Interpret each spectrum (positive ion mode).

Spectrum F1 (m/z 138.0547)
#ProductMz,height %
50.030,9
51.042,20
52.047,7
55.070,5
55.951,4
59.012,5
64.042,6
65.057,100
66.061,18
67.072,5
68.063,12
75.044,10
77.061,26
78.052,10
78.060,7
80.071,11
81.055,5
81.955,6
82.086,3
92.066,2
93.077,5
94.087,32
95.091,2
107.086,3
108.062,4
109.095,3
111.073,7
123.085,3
Ion formula probably C7H8NO2+. Much of the strong signal is not assigned to this ion. Elutes at 0.9 min.

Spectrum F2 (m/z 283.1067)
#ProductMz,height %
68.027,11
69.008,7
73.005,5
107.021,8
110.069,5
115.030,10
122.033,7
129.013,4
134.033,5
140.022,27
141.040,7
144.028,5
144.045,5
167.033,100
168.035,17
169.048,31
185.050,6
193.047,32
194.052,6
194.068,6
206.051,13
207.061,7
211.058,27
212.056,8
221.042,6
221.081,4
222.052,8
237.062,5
Ion formula C16H15N2O3+; adduct and structure open. A better scan would help confirm this. Much of the strong signal is not assigned to this ion. Elutes at 1.0 min.

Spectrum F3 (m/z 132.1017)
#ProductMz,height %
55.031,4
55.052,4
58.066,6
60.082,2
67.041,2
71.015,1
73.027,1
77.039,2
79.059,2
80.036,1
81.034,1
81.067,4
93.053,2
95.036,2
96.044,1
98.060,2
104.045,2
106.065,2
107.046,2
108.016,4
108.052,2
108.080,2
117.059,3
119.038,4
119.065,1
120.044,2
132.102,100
Ion formula probably C6H14NO2+. Elutes at 0.5 min.

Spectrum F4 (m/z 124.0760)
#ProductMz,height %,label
55.054,3,C4H7+ (C3H3NO lost)
56.052,3,
58.993,8,
65.037,15,C5H5+ (C2H5NO lost)
66.046,5,
68.050,6,C4H6N+ (C3H4O lost)
68.964,3,
68.979,5,
70.063,7,
70.995,4,
72.080,4,
79.056,4,
80.048,10,C5H6N+ (C2H4O lost)
81.056,25,
82.065,8,C5H8N+ (C2H2O lost)
94.061,3,
95.071,2,
96.079,3,C6H10N+ (CO lost)
97.007,3,
97.930,3,
98.005,3,
98.061,3,C5H8NO+ (C2H2 lost)
99.023,13,
108.042,4,
109.052,7,
109.073,3,
122.059,2,
124.075,100,precursor
Ion C7H10NO+, likely [M+H]+ of C7H9NO; structure open. Confidence 0.79. Elutes at 0.5 min.

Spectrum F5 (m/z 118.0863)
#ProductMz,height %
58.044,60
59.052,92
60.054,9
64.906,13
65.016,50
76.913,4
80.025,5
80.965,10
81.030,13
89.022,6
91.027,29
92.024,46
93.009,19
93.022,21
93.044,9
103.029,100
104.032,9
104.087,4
Ion formula probably C5H12NO2+. A better scan would help confirm this. Elutes at 0.8 min.

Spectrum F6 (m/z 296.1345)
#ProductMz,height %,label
106.036,3,
136.059,6,C4H10NO4+
140.065,2,
160.037,1,
164.093,89,C7H10N5+
165.096,15,
185.041,2,
283.127,3,
296.134,100,precursor
[M+H]+ of C12H17N5O4; a weak lead is N6,N6-Dimethyladenosine, CN(C)c1ncnc2c1ncn2C1OC(CO)C(O)C1O or something close to it. Class: Purine nucleosides. Confidence 0.64. Elutes at 0.7 min.
Ranked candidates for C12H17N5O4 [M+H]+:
- n6-ethyladenosine, CCNc1ncnc2c1ncn2C1OC(CO)C(O)C1O, p=30%
- N6,N6-Dimethyladenosine, CN(C)c1ncnc2c1ncn2C1OC(CO)C(O)C1O, p=7%
- none of these, p=63%

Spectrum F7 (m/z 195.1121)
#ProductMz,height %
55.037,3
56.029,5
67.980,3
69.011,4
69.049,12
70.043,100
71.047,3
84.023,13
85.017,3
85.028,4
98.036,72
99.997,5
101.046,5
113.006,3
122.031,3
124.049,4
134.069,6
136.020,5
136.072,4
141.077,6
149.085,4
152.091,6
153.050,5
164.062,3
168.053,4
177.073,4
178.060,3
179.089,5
Ion formula probably C10H15N2O2+. A better scan would help confirm this. Much of the strong signal is not assigned to this ion. Elutes at 0.8 min.

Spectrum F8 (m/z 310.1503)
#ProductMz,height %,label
121.028,14,C7H5O2+
160.085,5,C9H10N3+
164.095,100,
165.088,5,C5H13N2O4+
173.142,19,
186.087,11,C7H12N3O3+
220.046,3,
223.145,6,C12H19N2O2+ (CHN3O2 lost)
252.130,8,
268.002,3,
274.156,5,
274.281,5,
278.155,9,
282.053,8,
283.113,20,
293.189,4,
294.157,5,
310.151,87,precursor
Ion formula probably C13H20N5O4+. A better scan would help confirm this. Confidence 0.81. Elutes at 0.9 min.

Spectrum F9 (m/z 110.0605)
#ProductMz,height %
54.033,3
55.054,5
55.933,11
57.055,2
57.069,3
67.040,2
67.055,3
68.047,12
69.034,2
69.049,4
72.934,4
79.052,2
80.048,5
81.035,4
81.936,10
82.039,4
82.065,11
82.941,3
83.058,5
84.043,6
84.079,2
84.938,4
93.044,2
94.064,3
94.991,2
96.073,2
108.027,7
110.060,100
Ion formula C6H8NO+; adduct and structure open. A better scan would help confirm this. Elutes at 0.5 min.

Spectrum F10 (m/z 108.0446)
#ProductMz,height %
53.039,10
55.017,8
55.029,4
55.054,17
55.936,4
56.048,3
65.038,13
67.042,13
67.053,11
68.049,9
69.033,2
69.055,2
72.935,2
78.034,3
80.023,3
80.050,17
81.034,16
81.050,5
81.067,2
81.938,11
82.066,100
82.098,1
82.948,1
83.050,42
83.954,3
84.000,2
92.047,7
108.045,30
Ion formula C6H6NO+; adduct and structure open. A better scan would help confirm this. Much of the strong signal is not assigned to this ion. Elutes at 0.7 min.

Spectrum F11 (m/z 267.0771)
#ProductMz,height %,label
95.083,1,
146.054,2,
203.079,29,C9H12N2NaO2+ (CH4OS lost)
204.081,1,
205.091,1,
219.062,1,
237.048,1,
242.096,2,
251.135,1,
267.078,100,precursor
Ion formula probably C10H16N2NaO3S+. Confidence 0.70. Elutes at 0.5 min.
Ranked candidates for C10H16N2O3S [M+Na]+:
- Cyclo(L-Pro-OMet), C[S+]([O-])CCC1NC(=O)C2CCCN2C1=O, p=41%
- none of these, p=59%

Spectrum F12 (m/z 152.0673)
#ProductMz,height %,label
53.014,31,
53.036,34,
54.048,10,
55.029,82,
56.020,18,
56.049,11,C3H6N+ (C3H5NaO2 lost)
65.012,57,
65.038,24,C5H5+ (CH6NNaO2 lost)
65.999,16,
67.040,36,
68.014,11,C3H2NO+ (C3H9NaO lost)
68.049,31,C4H6N+ (C2H5NaO2 lost)
69.042,8,
70.066,14,C4H8N+ (C2H3NaO2 lost)
77.038,67,C6H5+ (H6NNaO2 lost)
80.024,96,
80.048,100,
81.057,18,
83.042,16,
94.064,48,
109.055,10,
110.034,24,
111.043,9,
124.078,17,
125.108,15,
135.028,18,
136.020,21,
136.075,17,
Ion formula probably C6H11NNaO2+. A better scan would help confirm this. Confidence 0.71. Elutes at 0.4 min.
Ranked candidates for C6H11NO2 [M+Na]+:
- Nipecotic acid, O=C(O)C1CCCNC1, p=17%
- Isonipecotic acid, O=C(O)C1CCNCC1, p=4%
- none of these, p=79%

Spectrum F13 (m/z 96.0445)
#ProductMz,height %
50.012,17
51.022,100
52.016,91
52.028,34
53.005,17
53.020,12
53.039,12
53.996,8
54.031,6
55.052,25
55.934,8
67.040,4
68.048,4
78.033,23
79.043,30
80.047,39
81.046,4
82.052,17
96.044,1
Ion formula C5H6NO+; adduct and structure open. A better scan would help confirm this. Much of the strong signal is not assigned to this ion. Elutes at 0.4 min.

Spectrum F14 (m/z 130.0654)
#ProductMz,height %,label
51.023,6,C4H3+ (C5H5N lost)
52.016,3,
58.066,14,
59.072,9,
60.081,6,
61.010,2,
66.033,2,
73.028,11,
77.037,62,C6H5+ (C3H3N lost)
78.032,6,
79.055,5,
89.039,2,
90.045,4,
91.055,3,C7H7+ (C2HN lost)
93.045,2,
102.035,9,C7H4N+ (C2H4 lost)
103.054,32,C8H7+ (HCN lost)
104.050,34,C7H6N+ (C2H2 lost)
105.033,3,
105.048,2,
105.069,7,
106.027,3,
106.051,2,
115.054,17,
116.058,6,
117.057,45,
128.048,4,
130.065,100,precursor
Ion C9H8N+, likely [M+H]+ of C9H7N; structure open. Confidence 0.83. Elutes at 1.0 min.

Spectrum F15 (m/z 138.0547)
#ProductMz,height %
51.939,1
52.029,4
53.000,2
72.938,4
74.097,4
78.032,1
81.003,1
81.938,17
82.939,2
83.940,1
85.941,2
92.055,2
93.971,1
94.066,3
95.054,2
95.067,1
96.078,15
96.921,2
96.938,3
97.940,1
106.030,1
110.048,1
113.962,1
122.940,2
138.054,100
Ion formula C7H8NO2+; adduct and structure open. Elutes at 0.1 min.

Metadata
Sample origin: Antarctic bacteria
MS platform: Agilent QTOF
Medium: YES
Treatment: untreated control
Data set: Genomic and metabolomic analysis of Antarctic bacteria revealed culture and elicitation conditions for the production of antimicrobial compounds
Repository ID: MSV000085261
